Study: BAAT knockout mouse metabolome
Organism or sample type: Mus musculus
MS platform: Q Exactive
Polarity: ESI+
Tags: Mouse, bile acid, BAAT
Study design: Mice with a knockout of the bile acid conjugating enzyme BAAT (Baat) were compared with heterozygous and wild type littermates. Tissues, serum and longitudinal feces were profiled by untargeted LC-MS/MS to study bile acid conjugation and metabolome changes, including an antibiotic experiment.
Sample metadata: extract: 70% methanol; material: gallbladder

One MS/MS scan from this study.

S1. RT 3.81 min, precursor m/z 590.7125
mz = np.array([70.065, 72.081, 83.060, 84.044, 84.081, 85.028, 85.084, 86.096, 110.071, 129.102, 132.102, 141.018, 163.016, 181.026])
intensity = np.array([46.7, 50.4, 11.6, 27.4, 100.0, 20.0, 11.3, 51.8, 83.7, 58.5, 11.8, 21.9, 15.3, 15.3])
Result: Low-mass fragments fit 141.018 C6H5O4+, 132.102 C6H14NO2+, 129.102 C6H13N2O+, 110.071 C5H8N3+, 86.096 C5H12N+, 85.028 C4H5O2+, 84.081 C5H10N+, 84.044 C4H6NO+, 83.060 C4H7N2+, 72.081 C4H10N+, 70.065 C4H8N+. No confident formula. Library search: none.
